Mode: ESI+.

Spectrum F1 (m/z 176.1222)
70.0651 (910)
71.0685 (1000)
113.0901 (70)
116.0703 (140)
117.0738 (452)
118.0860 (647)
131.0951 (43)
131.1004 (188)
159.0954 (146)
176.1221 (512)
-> The ion is C6H15N4O2+. The selected precursor is its M+1 isotope peak. Eluted at 8.7 min.

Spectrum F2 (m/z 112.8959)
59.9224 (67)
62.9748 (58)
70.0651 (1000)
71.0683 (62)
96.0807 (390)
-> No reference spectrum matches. Formula: undetermined. Eluted at 8.7 min.

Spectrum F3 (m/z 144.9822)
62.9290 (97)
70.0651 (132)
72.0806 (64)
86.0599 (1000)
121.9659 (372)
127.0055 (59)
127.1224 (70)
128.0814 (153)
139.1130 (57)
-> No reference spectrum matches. Formula: undetermined. Eluted at 8.7 min.

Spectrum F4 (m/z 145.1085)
62.9289 (100)
70.0650 (80) (C4H8N+ (CH5N3O lost))
86.0599 (1000) (C4H8NO+ (piece *CCCC(N)=O))
121.9659 (369)
128.0815 (128) (C5H10N3O+ (NH3 lost))
145.1081 (84) (C5H13N4O+ precursor)
-> [M+H]+ of C5H12N4O, probably 4-guanidinobutanamide, NC(=O)CCCN=C(N)N. (p = 0.82). Eluted at 8.8 min.
Structure candidates for C5H12N4O [M+H]+, most likely first: 4-guanidinobutanamide, NC(=O)CCCN=C(N)N, p=0.82; 4-(hydrazinylmethylideneamino)butanamide, NN=CNCCCC(N)=O, p=0.04; not listed, p=0.14

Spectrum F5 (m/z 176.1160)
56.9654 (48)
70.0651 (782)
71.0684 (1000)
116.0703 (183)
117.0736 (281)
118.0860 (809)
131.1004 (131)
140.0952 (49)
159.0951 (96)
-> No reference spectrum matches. Formula: undetermined. By mass alone: 118.0860 C5H12NO2+, 116.0703 C5H10NO2+, 70.0651 C4H8N+. Commonly read as 70.0651 (proline immonium), though other structures fit. Eluted at 8.8 min.

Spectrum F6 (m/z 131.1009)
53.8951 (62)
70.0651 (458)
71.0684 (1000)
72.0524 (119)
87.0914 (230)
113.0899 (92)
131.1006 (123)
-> The ion is C5H12N3O+. The selected precursor is its M+1 isotope peak. Eluted at 8.8 min.

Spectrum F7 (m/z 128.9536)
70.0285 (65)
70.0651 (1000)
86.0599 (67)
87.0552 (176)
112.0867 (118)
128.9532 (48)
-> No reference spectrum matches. Formula: undetermined. Eluted at 9.0 min.

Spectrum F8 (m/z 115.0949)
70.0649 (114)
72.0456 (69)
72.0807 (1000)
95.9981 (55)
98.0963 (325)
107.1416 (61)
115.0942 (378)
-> [M+H]+ of C6H11NO; best candidate, uncertain: Caprolactam, OC1=NCCCCC1. The selected precursor is its M+1 isotope peak. (p = 0.55). Eluted at 11.4 min.

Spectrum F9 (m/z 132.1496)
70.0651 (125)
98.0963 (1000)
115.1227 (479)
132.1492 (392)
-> [M+H]+ of C6H17N3: Bis(3-aminopropyl)amine, NCCCNCCCN. Much of the strong signal is not assigned to this ion. Eluted at 15.8 min.

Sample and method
Acquired on: Thermo Fusion
Material: metabolite standards
Method: positive ion mode
Run type: standard
Title: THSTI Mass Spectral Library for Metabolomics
